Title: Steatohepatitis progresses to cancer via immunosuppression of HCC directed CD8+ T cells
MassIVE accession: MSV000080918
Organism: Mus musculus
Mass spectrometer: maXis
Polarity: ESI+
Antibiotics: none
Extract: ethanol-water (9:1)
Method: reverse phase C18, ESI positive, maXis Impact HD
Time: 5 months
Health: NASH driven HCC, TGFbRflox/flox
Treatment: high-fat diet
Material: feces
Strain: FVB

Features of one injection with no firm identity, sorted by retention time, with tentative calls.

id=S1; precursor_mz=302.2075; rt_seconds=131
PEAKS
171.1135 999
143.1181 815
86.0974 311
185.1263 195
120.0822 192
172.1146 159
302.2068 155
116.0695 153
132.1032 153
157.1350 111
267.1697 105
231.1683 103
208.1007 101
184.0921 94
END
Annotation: C14H28N3O4+; most likely C14H27N3O4 as [M+H]+. No structure assigned. This scan alone may not settle the call. (p = 0.93).
Structure candidates for C14H27N3O4 [M+H]+, most likely first: 0.16 Ala-Leu-Val, CC(C)CC(NC(=O)C(C)N)C(=O)NC(C(=O)O)C(C)C | 0.08 Ala-Ile-Val, CCC(C)C(NC(=O)C(C)N)C(=O)NC(C(=O)O)C(C)C | 0.03 Ala-Val-Leu, CC(C)CC(NC(=O)C(NC(=O)C(C)N)C(C)C)C(=O)O | 0.73 none of these

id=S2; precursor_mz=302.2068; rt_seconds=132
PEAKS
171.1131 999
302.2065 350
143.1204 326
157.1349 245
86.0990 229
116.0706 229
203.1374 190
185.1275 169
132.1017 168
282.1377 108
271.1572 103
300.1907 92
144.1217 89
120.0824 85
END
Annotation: C14H28N3O4+; most likely C14H27N3O4 as [M+H]+. No structure assigned. (p = 0.75).
Structure candidates for C14H27N3O4 [M+H]+, most likely first: 0.10 Gly-Ile-Leu, CCC(C)C(NC(=O)CN)C(=O)NC(CC(C)C)C(=O)O | 0.08 Gly-Ile-Ile, CCC(C)C(NC(=O)C(NC(=O)CN)C(C)CC)C(=O)O | 0.07 Ala-Val-Ile, CCC(C)C(NC(=O)C(NC(=O)C(C)N)C(C)C)C(=O)O | 0.05 Gly-Leu-Ile, CCC(C)C(NC(=O)C(CC(C)C)NC(=O)CN)C(=O)O | 0.05 Gly-Leu-Leu, CC(C)CC(NC(=O)C(CC(C)C)NC(=O)CN)C(=O)O | 0.65 none of these

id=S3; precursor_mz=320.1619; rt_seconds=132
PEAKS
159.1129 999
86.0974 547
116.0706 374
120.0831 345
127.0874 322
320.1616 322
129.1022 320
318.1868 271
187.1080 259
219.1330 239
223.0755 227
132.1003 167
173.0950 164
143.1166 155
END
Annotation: Tentative composition C16H22N3O4+. This scan alone may not settle the call. (p = 0.59).
Structure candidates for C16H21N3O4 [M+H]+, most likely first: 0.05 Gly-Phe-Pro, NCC(=O)NC(Cc1ccccc1)C(=O)N1CCCC1C(=O)O | 0.05 Gly-Pro-Phe, NCC(=O)N1CCCC1C(=O)NC(Cc1ccccc1)C(=O)O | 0.90 none of these

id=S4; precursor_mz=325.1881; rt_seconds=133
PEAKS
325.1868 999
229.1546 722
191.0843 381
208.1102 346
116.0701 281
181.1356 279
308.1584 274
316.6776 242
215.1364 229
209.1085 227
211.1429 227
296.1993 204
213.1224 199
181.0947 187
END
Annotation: Tentative formulas, best first: C15H25N4O4+ 0.32. Fragments with one fitting formula: 116.0701 C5H10NO2+.

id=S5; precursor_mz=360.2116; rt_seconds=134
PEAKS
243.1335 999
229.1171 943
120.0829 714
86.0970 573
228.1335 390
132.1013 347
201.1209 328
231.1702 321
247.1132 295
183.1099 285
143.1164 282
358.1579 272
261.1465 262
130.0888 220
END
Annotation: C16H30N3O6+; most likely C16H29N3O6 as [M+H]+. No structure assigned. This scan alone may not settle the call. (p = 0.92)

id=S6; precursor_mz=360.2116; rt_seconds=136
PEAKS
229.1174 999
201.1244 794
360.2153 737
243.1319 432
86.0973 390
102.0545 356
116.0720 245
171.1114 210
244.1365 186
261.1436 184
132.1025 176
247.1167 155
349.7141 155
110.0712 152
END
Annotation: Fragment formulas: 229.1174 C10H17N2O4+, 201.1244 C9H17N2O3+, 102.0545 C4H8NO2+, 86.0973 C5H12N+. C16H30N3O6+; most likely C16H29N3O6 as [M+H]+. No structure assigned. (p = 0.74).
Structure candidates for C16H29N3O6 [M+H]+, most likely first: 0.19 Val-Glu-Ile, CCC(C)C(NC(=O)C(CCC(=O)O)NC(=O)C(N)C(C)C)C(=O)O | 0.09 Val-Glu-Leu, CC(C)CC(NC(=O)C(CCC(=O)O)NC(=O)C(N)C(C)C)C(=O)O | 0.07 Glu-Val-Leu, CC(C)CC(NC(=O)C(NC(=O)C(N)CCC(=O)O)C(C)C)C(=O)O | 0.04 CCCC(N)C(=O)NC(CCC(=O)O)C(=O)NC(C(=O)O)C(C)CC (in silico) | 0.61 none of these

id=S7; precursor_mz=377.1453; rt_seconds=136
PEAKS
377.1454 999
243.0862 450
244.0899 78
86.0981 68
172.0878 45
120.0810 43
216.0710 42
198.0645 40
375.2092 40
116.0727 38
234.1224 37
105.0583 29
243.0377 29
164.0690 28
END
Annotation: Peaks explained: 172.0878 C10H10N3+, 120.0810 C8H10N+. Tentatively Riboflavin, Cc1cc2nc3c(=O)[nH]c(=O)nc-3n(CC(O)C(O)C(O)CO)c2cc1C (C17H20N4O6, [M+H]+). Likely class: Pteridines and derivatives. (p = 0.61).
Structure candidates for C17H20N4O6 [M+H]+, most likely first: 0.61 Riboflavin, Cc1cc2nc3c(=O)[nH]c(=O)nc-3n(CC(O)C(O)C(O)CO)c2cc1C | 0.10 Cc1cc2nc(-c3nnco3)c(=O)n(CC(O)C(O)C(O)CO)c2cc1C | 0.07 Cc1cc2nc3[nH]c(=O)n(CC(O)C(O)C(O)CO)c(=O)c3nc2cc1C | 0.05 Cc1cccc2c1nc1c(=O)n(C)c(=O)nc-1n2CC(O)C(O)C(O)CO | 0.17 none of these

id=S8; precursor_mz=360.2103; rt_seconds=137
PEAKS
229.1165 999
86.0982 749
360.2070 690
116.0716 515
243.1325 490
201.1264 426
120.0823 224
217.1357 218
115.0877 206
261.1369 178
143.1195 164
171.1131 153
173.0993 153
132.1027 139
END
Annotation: Fragments with one fitting formula: 132.1027 C6H14NO2+, 116.0716 C5H10NO2+, 115.0877 C5H11N2O+.

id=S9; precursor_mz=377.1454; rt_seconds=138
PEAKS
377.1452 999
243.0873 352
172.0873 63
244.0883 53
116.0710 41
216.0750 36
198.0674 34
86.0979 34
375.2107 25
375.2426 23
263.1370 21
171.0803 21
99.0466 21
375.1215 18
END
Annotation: Peaks explained: 172.0873 C10H10N3+, 171.0803 C12H11O+, 116.0710 C5H10NO2+. Likely Riboflavin, Cc1cc2nc3c(=O)[nH]c(=O)nc-3n(CC(O)C(O)C(O)CO)c2cc1C (C17H20N4O6, [M+H]+). Likely class: Pteridines and derivatives. (p = 0.86).
Structure candidates for C17H20N4O6 [M+H]+, most likely first: 0.86 Riboflavin, Cc1cc2nc3c(=O)[nH]c(=O)nc-3n(CC(O)C(O)C(O)CO)c2cc1C | 0.14 none of these

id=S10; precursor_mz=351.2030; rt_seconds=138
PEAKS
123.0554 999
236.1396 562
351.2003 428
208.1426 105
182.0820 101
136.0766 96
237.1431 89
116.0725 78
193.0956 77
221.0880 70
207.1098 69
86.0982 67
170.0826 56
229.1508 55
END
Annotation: Main product ions: 236.1396 C12H18N3O2+, 207.1098 C6H15N4O4+, 182.0820 C9H12NO3+, 136.0766 C8H10NO+, 123.0554 C6H7N2O+. Tentative composition C17H27N4O4+. (p = 0.54)

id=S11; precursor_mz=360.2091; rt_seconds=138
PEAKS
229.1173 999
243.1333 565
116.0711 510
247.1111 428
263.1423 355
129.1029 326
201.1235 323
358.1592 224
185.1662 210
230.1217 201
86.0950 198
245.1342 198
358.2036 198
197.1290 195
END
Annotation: Fragments with one fitting formula: 129.1029 C6H13N2O+, 116.0711 C5H10NO2+.

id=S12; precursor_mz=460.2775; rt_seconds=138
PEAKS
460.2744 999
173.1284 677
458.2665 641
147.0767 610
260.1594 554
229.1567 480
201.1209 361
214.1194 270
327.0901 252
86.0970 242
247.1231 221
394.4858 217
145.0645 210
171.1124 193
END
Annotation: C20H38N5O7+; most likely C20H37N5O7 as [M+H]+. No structure assigned. This scan alone may not settle the call. (p = 0.86)

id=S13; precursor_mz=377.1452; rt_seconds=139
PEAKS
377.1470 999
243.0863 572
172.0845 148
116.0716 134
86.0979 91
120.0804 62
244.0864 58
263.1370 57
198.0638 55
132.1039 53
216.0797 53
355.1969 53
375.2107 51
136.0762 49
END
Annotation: Likely Riboflavin, Cc1cc2nc3c(=O)[nH]c(=O)nc-3n(CC(O)C(O)C(O)CO)c2cc1C (C17H20N4O6, [M+H]+). (p = 0.78).
Structure candidates for C17H20N4O6 [M+H]+, most likely first: 0.78 Riboflavin, Cc1cc2nc3c(=O)[nH]c(=O)nc-3n(CC(O)C(O)C(O)CO)c2cc1C | 0.09 Cc1cc2nc3[nH]c(=O)n(CC(O)C(O)C(O)CO)c(=O)c3nc2cc1C | 0.04 Cc1ccc2c(nc3c(=O)[nH]c(=O)nc-3n2CC(O)C(O)C(O)CO)c1C | 0.09 none of these

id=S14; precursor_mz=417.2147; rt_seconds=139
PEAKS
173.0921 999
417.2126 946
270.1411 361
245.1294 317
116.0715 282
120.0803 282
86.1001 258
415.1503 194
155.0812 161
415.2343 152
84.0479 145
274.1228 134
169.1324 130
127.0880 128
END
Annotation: Tentative composition C21H29N4O5+. This scan alone may not settle the call. (p = 0.72).
Structure candidates for C21H28N4O5 [M+H]+, most likely first: 0.14 NC(Cc1ccccc1)C(=O)N1CCCC1C(=O)NCC(=O)N1CCCC1C(=O)O | 0.06 O=C(O)CNC(=O)C1CCCN1C(=O)C(Cc1ccccc1)NC(=O)C1CCCN1 | 0.80 none of these

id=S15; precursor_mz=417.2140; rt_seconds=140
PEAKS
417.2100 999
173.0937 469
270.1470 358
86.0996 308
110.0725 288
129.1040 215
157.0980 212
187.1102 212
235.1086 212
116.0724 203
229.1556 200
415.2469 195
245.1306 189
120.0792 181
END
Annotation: Tentative composition C21H29N4O5+. This scan alone may not settle the call. (p = 0.73).
Structure candidates for C21H28N4O5 [M+H]+, most likely first: 0.14 NC(Cc1ccccc1)C(=O)N1CCCC1C(=O)NCC(=O)N1CCCC1C(=O)O | 0.06 O=C(O)CNC(=O)C1CCCN1C(=O)C(Cc1ccccc1)NC(=O)C1CCCN1 | 0.80 none of these

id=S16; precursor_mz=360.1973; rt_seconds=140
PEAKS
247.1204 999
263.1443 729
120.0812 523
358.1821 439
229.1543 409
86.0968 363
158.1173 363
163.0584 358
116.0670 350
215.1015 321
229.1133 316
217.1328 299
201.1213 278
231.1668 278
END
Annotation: Fragments with one fitting formula: 120.0812 C8H10N+, 86.0968 C5H12N+. Often a marker: 120.0812 (phenylalanine immonium), 86.0968 (leucine or isoleucine immonium); isomers are possible.

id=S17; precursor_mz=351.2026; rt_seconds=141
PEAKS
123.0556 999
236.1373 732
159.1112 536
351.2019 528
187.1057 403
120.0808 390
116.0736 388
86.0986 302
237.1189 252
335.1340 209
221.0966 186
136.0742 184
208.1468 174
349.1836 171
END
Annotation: Tentative composition C17H27N4O4+. This scan alone may not settle the call.

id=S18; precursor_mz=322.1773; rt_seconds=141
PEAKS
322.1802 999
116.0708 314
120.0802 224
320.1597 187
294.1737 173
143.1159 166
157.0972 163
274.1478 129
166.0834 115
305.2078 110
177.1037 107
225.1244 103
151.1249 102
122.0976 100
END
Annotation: Fragments with one fitting formula: 120.0802 C8H10N+, 116.0708 C5H10NO2+. Often a marker: 120.0802 (phenylalanine immonium); isomers are possible.

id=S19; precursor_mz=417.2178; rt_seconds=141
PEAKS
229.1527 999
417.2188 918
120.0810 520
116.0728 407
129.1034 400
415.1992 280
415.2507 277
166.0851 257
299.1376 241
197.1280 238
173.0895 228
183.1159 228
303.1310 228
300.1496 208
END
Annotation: Fragments with one fitting formula: 120.0810 C8H10N+. Often a marker: 120.0810 (phenylalanine immonium); isomers are possible.

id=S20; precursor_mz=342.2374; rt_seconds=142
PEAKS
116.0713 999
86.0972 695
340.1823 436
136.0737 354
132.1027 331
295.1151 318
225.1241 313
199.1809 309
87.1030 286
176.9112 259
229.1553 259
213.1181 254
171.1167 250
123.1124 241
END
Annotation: Tentative composition C17H32N3O4+. This scan alone may not settle the call.

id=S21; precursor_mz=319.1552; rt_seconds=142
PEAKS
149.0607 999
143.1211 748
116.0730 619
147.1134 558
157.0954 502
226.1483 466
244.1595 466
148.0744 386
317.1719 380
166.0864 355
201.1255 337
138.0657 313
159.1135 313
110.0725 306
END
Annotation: Unknown.

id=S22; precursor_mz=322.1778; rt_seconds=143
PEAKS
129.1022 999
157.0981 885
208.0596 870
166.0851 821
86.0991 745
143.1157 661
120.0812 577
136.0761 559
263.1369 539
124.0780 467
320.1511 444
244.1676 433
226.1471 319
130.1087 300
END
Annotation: Fragments with one fitting formula: 136.0761 C8H10NO+, 120.0812 C8H10N+. Often a marker: 136.0761 (tyrosine immonium), 120.0812 (phenylalanine immonium); isomers are possible.

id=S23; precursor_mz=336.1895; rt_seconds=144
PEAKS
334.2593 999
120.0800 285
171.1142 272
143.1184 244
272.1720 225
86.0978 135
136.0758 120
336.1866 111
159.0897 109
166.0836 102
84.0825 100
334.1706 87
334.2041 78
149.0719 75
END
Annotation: Tentative composition C17H26N3O4+. This scan alone may not settle the call.

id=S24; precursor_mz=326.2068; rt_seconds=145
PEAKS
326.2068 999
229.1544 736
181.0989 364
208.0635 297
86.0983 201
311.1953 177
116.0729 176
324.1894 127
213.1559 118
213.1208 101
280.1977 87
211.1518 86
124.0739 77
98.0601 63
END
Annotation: Tentative composition C16H28N3O4+.

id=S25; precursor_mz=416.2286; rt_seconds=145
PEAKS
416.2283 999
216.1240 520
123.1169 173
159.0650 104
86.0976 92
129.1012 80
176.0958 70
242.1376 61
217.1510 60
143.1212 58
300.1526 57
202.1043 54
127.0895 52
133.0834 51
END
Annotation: C20H34NO8+; most likely C20H33NO8 as [M+H]+. No structure assigned. This scan alone may not settle the call. (p = 0.83)

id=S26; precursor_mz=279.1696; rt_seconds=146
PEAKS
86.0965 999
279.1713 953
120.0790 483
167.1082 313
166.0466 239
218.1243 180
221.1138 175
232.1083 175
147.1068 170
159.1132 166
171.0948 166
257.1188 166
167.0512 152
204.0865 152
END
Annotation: C15H23N2O3+; most likely C15H22N2O3 as [M+H]+. No structure assigned.

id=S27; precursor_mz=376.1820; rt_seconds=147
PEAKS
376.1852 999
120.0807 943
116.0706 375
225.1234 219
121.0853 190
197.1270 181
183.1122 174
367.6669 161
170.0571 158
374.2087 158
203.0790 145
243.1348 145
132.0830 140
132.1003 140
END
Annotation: Fragments with one fitting formula: 120.0807 C8H10N+, 116.0706 C5H10NO2+. Often a marker: 120.0807 (phenylalanine immonium); isomers are possible.

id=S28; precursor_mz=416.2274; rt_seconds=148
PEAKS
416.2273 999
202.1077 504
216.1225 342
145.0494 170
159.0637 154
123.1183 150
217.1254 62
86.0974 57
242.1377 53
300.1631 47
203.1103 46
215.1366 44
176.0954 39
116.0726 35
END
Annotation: C20H34NO8+; most likely C20H33NO8 as [M+H]+. No structure assigned. This scan alone may not settle the call. (p = 0.89)

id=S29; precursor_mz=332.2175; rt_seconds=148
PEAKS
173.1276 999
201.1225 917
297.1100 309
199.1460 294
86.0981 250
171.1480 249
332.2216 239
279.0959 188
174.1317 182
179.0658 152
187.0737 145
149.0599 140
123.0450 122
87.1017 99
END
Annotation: Fragments: 201.1225 C9H17N2O3+, 173.1276 C8H17N2O2+. Tentative composition C15H30N3O5+. (p = 0.80).
Structure candidates for C15H29N3O5 [M+H]+, most likely first: 0.19 Ser-Ile-Ile, CCC(C)C(NC(=O)C(NC(=O)C(N)CO)C(C)CC)C(=O)O | 0.12 Ser-Ile-Leu, CCC(C)C(NC(=O)C(N)CO)C(=O)NC(CC(C)C)C(=O)O | 0.11 Ser-Leu-Leu, CC(C)CC(NC(=O)C(CC(C)C)NC(=O)C(N)CO)C(=O)O | 0.09 Thr-Val-Leu, CC(C)CC(NC(=O)C(NC(=O)C(N)C(C)O)C(C)C)C(=O)O | 0.08 Ser-Leu-Ile, CCC(C)C(NC(=O)C(CC(C)C)NC(=O)C(N)CO)C(=O)O | 0.41 none of these
